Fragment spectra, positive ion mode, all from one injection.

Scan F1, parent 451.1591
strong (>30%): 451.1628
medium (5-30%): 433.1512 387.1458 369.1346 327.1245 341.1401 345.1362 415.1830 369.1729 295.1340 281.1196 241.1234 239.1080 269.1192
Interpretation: Neutral losses: HCl to 415.1830. Observed at 4.4 min.

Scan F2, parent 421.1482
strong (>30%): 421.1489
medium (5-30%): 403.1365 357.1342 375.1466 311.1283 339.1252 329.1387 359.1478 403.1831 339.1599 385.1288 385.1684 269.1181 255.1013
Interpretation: Ion formula C21H25O9+; adduct and structure open. Estimated probability 0.92. Observed at 4.4 min.
Fragment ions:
  421.1489 C21H25O9+ precursor
  385.1288 C21H21O7+
  357.1342 C20H21O6+
  329.1387 C19H21O5+
  311.1283 C19H19O4+
  269.1181 C17H17O3+
  255.1013 C16H15O3+

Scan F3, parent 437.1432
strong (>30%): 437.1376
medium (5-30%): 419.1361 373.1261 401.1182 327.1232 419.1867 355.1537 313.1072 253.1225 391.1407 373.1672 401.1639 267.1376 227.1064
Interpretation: Reads as metal adduct ion. Estimated probability 0.80. Observed at 4.4 min.

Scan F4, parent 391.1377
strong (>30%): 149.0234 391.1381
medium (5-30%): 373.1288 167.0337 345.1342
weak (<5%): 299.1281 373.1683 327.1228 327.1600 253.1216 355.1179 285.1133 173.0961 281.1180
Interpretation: Ion formula probably C18H24NaO8+. This ion alone may not settle the call. Estimated probability 0.75. Observed at 4.6 min.
Fragment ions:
  391.1381 C18H24NaO8+ precursor
  299.1281 C18H19O4+
  167.0337 C8H7O4+
  149.0234 C8H5O3+

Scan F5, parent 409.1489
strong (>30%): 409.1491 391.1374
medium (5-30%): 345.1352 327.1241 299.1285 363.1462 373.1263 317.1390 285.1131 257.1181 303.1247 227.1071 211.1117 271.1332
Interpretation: Ion formula C20H25O9+; adduct and structure open. Estimated probability 1.00. Observed at 4.5 min.
Fragment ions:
  409.1491 C20H25O9+ precursor
  317.1390 C18H21O5+
  299.1285 C18H19O4+
  285.1131 C17H17O4+
  271.1332 C17H19O3+
  257.1181 C16H17O3+
  227.1071 C15H15O2+
  211.1117 C15H15O+

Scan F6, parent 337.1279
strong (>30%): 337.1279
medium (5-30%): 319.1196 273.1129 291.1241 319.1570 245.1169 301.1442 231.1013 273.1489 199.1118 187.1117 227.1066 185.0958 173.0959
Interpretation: Ion formula C17H21O7+; adduct and structure open. Estimated probability 0.99. Observed at 4.5 min.
Fragment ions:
  337.1279 C17H21O7+ precursor
  273.1129 C16H17O4+
  245.1169 C15H17O3+
  231.1013 C14H15O3+
  227.1066 C15H15O2+
  199.1118 C14H15O+
  187.1117 C13H15O+
  185.0958 C13H13O+
  173.0959 C12H13O+

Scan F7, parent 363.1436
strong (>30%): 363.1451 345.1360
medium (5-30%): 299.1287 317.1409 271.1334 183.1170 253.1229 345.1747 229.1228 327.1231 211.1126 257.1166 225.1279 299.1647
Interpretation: Ion C19H23O7+, likely [M+H]+ of C19H22O7; structure open. Estimated probability 0.83. Observed at 4.5 min.
Fragment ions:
  363.1451 C19H23O7+ precursor
  327.1231 C19H19O5+
  299.1287 C18H19O4+
  271.1334 C17H19O3+
  257.1166 C16H17O3+
  253.1229 C17H17O2+
  229.1228 C15H17O2+
  225.1279 C16H17O+
  211.1126 C15H15O+
  183.1170 C14H15+

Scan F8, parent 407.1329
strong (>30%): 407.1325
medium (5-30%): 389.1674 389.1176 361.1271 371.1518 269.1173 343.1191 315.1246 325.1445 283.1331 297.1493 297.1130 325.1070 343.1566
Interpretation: Neutral losses: CH2O2 to 361.1271. Observed at 4.4 min.

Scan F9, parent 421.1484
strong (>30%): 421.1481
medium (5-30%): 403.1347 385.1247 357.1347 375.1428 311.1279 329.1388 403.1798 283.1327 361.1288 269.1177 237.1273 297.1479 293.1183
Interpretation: Ion formula C21H25O9+; adduct and structure open. Estimated probability 0.92. Observed at 4.6 min.
Fragment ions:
  421.1481 C21H25O9+ precursor
  375.1428 C20H23O7+
  361.1288 C19H21O7+
  329.1388 C19H21O5+
  311.1279 C19H19O4+
  297.1479 C19H21O3+
  293.1183 C19H17O3+
  283.1327 C18H19O3+
  269.1177 C17H17O3+
  237.1273 C17H17O+

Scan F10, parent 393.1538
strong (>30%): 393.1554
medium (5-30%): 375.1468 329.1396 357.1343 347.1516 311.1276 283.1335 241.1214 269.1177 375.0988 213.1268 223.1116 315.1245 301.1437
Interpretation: Ion C20H25O8+, likely [M+H]+ of C20H24O8; structure open. Estimated probability 0.91. Observed at 4.5 min.
Fragment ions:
  393.1554 C20H25O8+ precursor
  357.1343 C20H21O6+
  311.1276 C19H19O4+
  301.1437 C18H21O4+
  283.1335 C18H19O3+
  269.1177 C17H17O3+
  241.1214 C16H17O2+
  223.1116 C16H15O+
  213.1268 C15H17O+

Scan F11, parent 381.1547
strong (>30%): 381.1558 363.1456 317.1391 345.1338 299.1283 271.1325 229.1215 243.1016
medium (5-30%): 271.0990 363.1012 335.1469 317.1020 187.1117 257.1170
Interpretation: Ion C19H25O8+, likely [M+H]+ of C19H24O8; structure open. Estimated probability 0.98. Observed at 4.4 min.
Fragment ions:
  381.1558 C19H25O8+ precursor
  345.1338 C19H21O6+
  317.1391 C18H21O5+
  317.1020 C17H17O6+
  299.1283 C18H19O4+
  271.1325 C17H19O3+
  257.1170 C16H17O3+
  243.1016 C15H15O3+
  229.1215 C15H17O2+
  187.1117 C13H15O+

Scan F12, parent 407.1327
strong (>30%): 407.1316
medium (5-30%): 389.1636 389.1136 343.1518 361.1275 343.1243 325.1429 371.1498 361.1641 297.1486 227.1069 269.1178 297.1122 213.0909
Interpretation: Likely calcium adduct ion: CaC18H27N2O4S+. Estimated probability 0.57. Observed at 4.7 min.

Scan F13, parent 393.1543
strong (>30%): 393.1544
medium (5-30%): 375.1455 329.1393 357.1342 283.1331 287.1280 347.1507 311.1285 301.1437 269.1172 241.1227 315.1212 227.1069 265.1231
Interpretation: Ion formula C20H25O8+; adduct and structure open. Estimated probability 1.00. Observed at 4.7 min.
Fragment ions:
  393.1544 C20H25O8+ precursor
  357.1342 C20H21O6+
  329.1393 C19H21O5+
  311.1285 C19H19O4+
  301.1437 C18H21O4+
  287.1280 C17H19O4+
  283.1331 C18H19O3+
  269.1172 C17H17O3+
  265.1231 C18H17O2+
  241.1227 C16H17O2+
  227.1069 C15H15O2+

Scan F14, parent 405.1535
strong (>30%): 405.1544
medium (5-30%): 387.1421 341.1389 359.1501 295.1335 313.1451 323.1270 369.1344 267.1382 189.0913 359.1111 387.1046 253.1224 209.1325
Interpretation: Ion formula probably C21H25O8+. Estimated probability 0.71. Observed at 4.6 min.
Fragment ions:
  405.1544 C21H25O8+ precursor
  369.1344 C21H21O6+
  359.1501 C20H23O6+
  341.1389 C20H21O5+
  323.1270 C20H19O4+
  295.1335 C19H19O3+
  267.1382 C18H19O2+
  253.1224 C17H17O2+
  209.1325 C16H17+
  189.0913 C12H13O2+

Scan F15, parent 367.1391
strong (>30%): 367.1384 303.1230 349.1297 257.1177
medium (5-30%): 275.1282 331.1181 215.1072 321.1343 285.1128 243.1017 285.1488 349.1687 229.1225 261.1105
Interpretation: Ion C18H23O8+, likely [M+H]+ of C18H22O8; structure open. Estimated probability 0.88. Observed at 4.6 min.
Fragment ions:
  367.1384 C18H23O8+ precursor
  331.1181 C18H19O6+
  321.1343 C17H21O6+
  303.1230 C17H19O5+
  285.1128 C17H17O4+
  275.1282 C16H19O4+
  257.1177 C16H17O3+
  243.1017 C15H15O3+
  229.1225 C15H17O2+
  215.1072 C14H15O2+

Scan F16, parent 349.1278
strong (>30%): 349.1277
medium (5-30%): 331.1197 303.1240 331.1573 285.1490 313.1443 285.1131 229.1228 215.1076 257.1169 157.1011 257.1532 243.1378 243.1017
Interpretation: Ion C18H21O7+, likely [M+H]+ of C18H20O7; structure open. Estimated probability 0.80. Observed at 4.6 min.
Fragment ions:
  349.1277 C18H21O7+ precursor
  285.1131 C17H17O4+
  257.1169 C16H17O3+
  243.1378 C16H19O2+
  243.1017 C15H15O3+
  229.1228 C15H17O2+
  215.1076 C14H15O2+
  157.1011 C12H13+

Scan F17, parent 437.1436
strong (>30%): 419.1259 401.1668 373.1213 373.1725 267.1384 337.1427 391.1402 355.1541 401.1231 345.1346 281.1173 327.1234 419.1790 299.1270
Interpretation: Reads as metal adduct ion. Estimated probability 0.66. Observed at 4.5 min.

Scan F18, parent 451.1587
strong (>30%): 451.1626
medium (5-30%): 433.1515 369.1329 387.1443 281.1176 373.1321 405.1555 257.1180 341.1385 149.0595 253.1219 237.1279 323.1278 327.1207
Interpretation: Ion formula probably C22H27O10+. A better scan would help confirm this. Estimated probability 0.76. Observed at 4.5 min.
Fragment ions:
  451.1626 C22H27O10+ precursor
  405.1555 C21H25O8+
  387.1443 C21H23O7+
  369.1329 C21H21O6+
  341.1385 C20H21O5+
  323.1278 C20H19O4+
  281.1176 C18H17O3+
  257.1180 C16H17O3+
  253.1219 C17H17O2+
  237.1279 C17H17O+
  149.0595 C9H9O2+

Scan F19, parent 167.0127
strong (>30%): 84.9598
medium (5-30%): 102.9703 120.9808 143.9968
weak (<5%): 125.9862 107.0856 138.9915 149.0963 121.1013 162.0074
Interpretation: Reads as inorganic or metal-containing ion. Estimated probability 0.80. Observed at 4.6 min.

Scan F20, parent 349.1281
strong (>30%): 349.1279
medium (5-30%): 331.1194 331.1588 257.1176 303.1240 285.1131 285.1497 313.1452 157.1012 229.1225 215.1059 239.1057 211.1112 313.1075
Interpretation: Ion C18H21O7+, likely [M+H]+ of C18H20O7; structure open. Estimated probability 0.80. Observed at 4.4 min.
Fragment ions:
  349.1279 C18H21O7+ precursor
  313.1075 C18H17O5+
  285.1131 C17H17O4+
  257.1176 C16H17O3+
  229.1225 C15H17O2+
  215.1059 C14H15O2+
  211.1112 C15H15O+
  157.1012 C12H13+

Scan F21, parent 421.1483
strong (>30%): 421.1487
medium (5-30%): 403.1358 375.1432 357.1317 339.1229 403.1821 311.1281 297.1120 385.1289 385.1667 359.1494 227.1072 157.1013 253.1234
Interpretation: Ion C21H25O9+, likely [M+H]+ of C21H24O9; structure open. Estimated probability 0.71. Observed at 4.5 min.
Fragment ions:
  421.1487 C21H25O9+ precursor
  385.1289 C21H21O7+
  375.1432 C20H23O7+
  359.1494 C20H23O6+
  339.1229 C20H19O5+
  311.1281 C19H19O4+
  297.1120 C18H17O4+
  253.1234 C17H17O2+
  227.1072 C15H15O2+
  157.1013 C12H13+

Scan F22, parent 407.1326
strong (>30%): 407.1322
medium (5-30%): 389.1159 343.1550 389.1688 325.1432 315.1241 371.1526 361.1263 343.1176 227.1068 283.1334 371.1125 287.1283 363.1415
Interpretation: Ion formula probably C20H23O9+. A better scan would help confirm this. Estimated probability 0.73. Observed at 4.5 min.
Fragment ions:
  407.1322 C20H23O9+ precursor
  371.1125 C20H19O7+
  343.1176 C19H19O6+
  287.1283 C17H19O4+
  283.1334 C18H19O3+
  227.1068 C15H15O2+

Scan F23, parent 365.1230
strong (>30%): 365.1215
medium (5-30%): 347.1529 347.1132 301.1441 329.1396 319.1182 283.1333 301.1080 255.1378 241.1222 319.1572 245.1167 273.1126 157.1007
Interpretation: Ion formula probably C18H21O8+. A better scan would help confirm this. Estimated probability 0.69. Observed at 4.4 min.
Fragment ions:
  365.1215 C18H21O8+ precursor
  347.1132 C18H19O7+
  319.1182 C17H19O6+
  301.1080 C17H17O5+
  273.1126 C16H17O4+
  245.1167 C15H17O3+
  241.1222 C16H17O2+
  157.1007 C12H13+

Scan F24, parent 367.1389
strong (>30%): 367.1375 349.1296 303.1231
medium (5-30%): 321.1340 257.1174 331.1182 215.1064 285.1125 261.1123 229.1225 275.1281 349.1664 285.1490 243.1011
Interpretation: Ion C18H23O8+, likely [M+H]+ of C18H22O8; structure open. Estimated probability 0.89. Observed at 4.7 min.
Fragment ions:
  367.1375 C18H23O8+ precursor
  331.1182 C18H19O6+
  321.1340 C17H21O6+
  303.1231 C17H19O5+
  285.1125 C17H17O4+
  275.1281 C16H19O4+
  261.1123 C15H17O4+
  257.1174 C16H17O3+
  243.1011 C15H15O3+
  229.1225 C15H17O2+
  215.1064 C14H15O2+

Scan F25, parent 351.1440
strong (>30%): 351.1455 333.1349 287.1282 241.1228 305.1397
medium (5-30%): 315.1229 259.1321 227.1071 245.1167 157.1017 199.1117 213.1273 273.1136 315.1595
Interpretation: Ion C18H23O7+, likely [M+H]+ of C18H22O7; structure open. Estimated probability 0.89. Observed at 4.7 min.
Fragment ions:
  351.1455 C18H23O7+ precursor
  315.1229 C18H19O5+
  287.1282 C17H19O4+
  259.1321 C16H19O3+
  245.1167 C15H17O3+
  241.1228 C16H17O2+
  227.1071 C15H15O2+
  213.1273 C15H17O+
  199.1117 C14H15O+
  157.1017 C12H13+

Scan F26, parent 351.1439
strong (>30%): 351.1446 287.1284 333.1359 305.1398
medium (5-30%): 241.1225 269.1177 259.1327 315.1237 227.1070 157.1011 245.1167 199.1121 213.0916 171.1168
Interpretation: Ion C18H23O7+, likely [M+H]+ of C18H22O7; structure open. Estimated probability 0.87. Observed at 4.5 min.
Fragment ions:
  351.1446 C18H23O7+ precursor
  315.1237 C18H19O5+
  287.1284 C17H19O4+
  269.1177 C17H17O3+
  259.1327 C16H19O3+
  245.1167 C15H17O3+
  241.1225 C16H17O2+
  227.1070 C15H15O2+
  213.0916 C14H13O2+
  199.1121 C14H15O+
  171.1168 C13H15+
  157.1011 C12H13+

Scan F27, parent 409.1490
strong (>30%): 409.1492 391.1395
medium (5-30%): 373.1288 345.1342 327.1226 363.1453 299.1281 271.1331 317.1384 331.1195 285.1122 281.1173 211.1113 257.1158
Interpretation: [M+H]+ of C20H24O9; a weak lead is Eurycomanone, C=C1C(O)C2(O)OCC34C(CC5C(C)=CC(=O)C(O)C5(C)C23)OC(=O)C(O)C14O or something close to it. Estimated probability 0.57. Observed at 4.4 min.
Candidates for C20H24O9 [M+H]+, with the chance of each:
  Eurycomanone, C=C1C(O)C2(O)OCC34C(CC5C(C)=CC(=O)C(O)C5(C)C23)OC(=O)C(O)C14O (0.19)
  CC1C(=O)OC2C(O)C34C5CC(C(C)(C)C)C36CC(=O)OC6OC4(C(=O)O5)C12O (0.09)
  CC1=CC(=O)C(O)C2(C)C1CC1OC(=O)C(O)C3(O)C(C)C4(O)C(=O)OCC13C42 (0.07)
  something else (0.65)
Fragment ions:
  409.1492 C20H25O9+ precursor
  391.1395 C20H23O8+
  373.1288 C20H21O7+
  345.1342 C19H21O6+
  327.1226 C19H19O5+
  317.1384 C18H21O5+
  299.1281 C18H19O4+
  285.1122 C17H17O4+
  281.1173 C18H17O3+
  271.1331 C17H19O3+
  211.1113 C15H15O+

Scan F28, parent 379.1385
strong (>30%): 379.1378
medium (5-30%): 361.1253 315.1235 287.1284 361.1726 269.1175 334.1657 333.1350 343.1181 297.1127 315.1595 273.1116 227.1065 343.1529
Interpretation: Ion formula C19H23O8+; adduct and structure open. Estimated probability 0.98. Observed at 4.6 min.
Fragment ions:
  379.1378 C19H23O8+ precursor
  343.1181 C19H19O6+
  315.1235 C18H19O5+
  297.1127 C18H17O4+
  287.1284 C17H19O4+
  273.1116 C16H17O4+
  269.1175 C17H17O3+
  227.1065 C15H15O2+

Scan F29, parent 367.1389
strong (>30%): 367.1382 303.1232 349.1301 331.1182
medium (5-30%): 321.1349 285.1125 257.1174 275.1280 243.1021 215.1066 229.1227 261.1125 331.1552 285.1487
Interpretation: Ion C18H23O8+, likely [M+H]+ of C18H22O8; structure open. Estimated probability 0.88. Observed at 4.5 min.
Fragment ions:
  367.1382 C18H23O8+ precursor
  331.1182 C18H19O6+
  303.1232 C17H19O5+
  285.1125 C17H17O4+
  275.1280 C16H19O4+
  261.1125 C15H17O4+
  257.1174 C16H17O3+
  243.1021 C15H15O3+
  229.1227 C15H17O2+
  215.1066 C14H15O2+

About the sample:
Source given for the study: environmental samples
Mass spectrometer: Q Exactive
Method: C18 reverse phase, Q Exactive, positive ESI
Extract: solid phase extraction (PPL), methanol
Material: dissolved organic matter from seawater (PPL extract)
Title: Lab ETNP 2017 and 2018
Keywords: DOM, marine metabolomes
